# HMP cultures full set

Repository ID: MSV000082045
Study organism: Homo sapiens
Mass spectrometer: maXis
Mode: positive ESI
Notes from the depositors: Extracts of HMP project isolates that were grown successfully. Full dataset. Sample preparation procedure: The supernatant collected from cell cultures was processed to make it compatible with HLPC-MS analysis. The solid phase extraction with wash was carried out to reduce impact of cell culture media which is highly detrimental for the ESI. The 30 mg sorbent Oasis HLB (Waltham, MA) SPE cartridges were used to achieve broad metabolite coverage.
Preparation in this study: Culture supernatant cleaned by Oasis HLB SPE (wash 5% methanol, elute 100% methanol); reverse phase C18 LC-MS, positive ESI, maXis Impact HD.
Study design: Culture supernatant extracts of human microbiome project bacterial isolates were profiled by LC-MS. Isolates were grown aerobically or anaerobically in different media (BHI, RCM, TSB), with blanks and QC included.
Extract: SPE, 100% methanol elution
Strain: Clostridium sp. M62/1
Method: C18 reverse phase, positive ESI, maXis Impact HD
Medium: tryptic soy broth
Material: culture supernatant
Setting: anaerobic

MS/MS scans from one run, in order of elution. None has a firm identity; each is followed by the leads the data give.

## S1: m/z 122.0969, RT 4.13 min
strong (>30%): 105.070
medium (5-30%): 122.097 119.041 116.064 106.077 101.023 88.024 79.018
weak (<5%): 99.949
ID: The ion is C8H12N+. A better scan would help confirm this. Confidence 0.97.
Fragment ions: 105.070 = C8H9+; 106.077 = C8H10+•; 122.097 = C8H12N+ (precursor)

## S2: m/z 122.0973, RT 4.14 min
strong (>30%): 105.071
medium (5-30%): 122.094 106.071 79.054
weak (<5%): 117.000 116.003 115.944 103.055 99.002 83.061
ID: The ion is C8H12N+. A better scan would help confirm this.

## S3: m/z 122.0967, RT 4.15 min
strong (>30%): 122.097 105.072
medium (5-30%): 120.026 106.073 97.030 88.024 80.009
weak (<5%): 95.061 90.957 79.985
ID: Tentative composition C8H12N+. A better scan would help confirm this.

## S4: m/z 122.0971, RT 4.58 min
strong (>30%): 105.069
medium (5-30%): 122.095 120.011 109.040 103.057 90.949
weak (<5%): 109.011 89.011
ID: Tentative composition C8H12N+. Confidence 0.75.
Fragment ions: 105.069 = C8H9+; 122.095 = C8H12N+ (precursor)

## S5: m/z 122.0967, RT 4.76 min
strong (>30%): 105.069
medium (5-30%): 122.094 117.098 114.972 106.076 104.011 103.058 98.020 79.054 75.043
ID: The ion is C8H12N+. A better scan would help confirm this. Confidence 0.96.
Fragment ions: 79.054 = C6H7+; 105.069 = C8H9+

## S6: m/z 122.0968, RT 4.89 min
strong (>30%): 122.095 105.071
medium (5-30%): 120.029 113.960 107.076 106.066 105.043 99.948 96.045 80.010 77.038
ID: The ion is C8H12N+. A better scan would help confirm this.

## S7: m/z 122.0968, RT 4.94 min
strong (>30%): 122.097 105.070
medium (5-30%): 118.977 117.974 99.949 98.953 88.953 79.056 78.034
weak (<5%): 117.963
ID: The ion is C8H12N+. A better scan would help confirm this. Confidence 0.95.
Fragment ions: 78.034 = C5H4N+; 105.070 = C8H9+; 122.097 = C8H12N+ (precursor)

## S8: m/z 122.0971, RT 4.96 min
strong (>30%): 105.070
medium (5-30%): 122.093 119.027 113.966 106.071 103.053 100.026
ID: Tentative composition C8H12N+. A better scan would help confirm this. Confidence 0.87.
Fragment ions: 105.070 = C8H9+

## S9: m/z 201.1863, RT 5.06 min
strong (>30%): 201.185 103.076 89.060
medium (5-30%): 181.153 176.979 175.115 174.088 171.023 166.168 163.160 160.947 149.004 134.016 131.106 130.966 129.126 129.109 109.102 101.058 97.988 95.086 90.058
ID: The ion is C12H25O2+. A better scan would help confirm this.

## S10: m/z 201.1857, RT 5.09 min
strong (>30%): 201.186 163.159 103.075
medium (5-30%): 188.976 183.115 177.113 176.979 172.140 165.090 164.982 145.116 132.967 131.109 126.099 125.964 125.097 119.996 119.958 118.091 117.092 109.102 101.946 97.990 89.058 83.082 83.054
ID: Fragments with one fitting formula: 117.092 C6H13O2+. Formula: undetermined. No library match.

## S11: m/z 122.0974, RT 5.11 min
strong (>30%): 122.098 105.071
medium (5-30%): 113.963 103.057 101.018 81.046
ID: Tentative composition C8H12N+. A better scan would help confirm this.

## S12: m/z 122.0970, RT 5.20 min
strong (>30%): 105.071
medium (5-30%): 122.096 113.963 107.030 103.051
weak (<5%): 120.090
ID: The ion is C8H12N+. A better scan would help confirm this.

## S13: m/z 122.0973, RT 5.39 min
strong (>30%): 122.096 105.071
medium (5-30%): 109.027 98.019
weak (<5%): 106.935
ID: Tentative composition C5H13FNO+. Confidence 0.54.
Fragment ions: 105.071 = C5H10FO+; 122.096 = C5H13FNO+ (precursor)

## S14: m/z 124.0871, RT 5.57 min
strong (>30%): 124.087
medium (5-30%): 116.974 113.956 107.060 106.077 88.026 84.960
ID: Likely formula C6H9N3 ([M+H]+, ion C6H10N3+).

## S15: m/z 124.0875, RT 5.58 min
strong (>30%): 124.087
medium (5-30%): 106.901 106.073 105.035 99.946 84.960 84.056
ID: Tentative composition C6H10N3+. A better scan would help confirm this.

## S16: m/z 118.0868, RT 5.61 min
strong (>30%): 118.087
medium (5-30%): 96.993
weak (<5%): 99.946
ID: The ion is C5H12NO2+. A better scan would help confirm this.

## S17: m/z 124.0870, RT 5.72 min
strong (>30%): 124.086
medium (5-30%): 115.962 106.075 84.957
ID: Likely formula C6H9N3 ([M+H]+, ion C6H10N3+).

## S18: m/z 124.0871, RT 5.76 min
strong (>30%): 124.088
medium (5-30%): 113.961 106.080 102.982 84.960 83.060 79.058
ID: Tentative composition C6H10N3+. A better scan would help confirm this.

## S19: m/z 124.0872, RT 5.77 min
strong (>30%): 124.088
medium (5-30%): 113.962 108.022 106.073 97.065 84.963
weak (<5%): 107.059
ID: Likely formula C6H9N3 ([M+H]+, ion C6H10N3+).
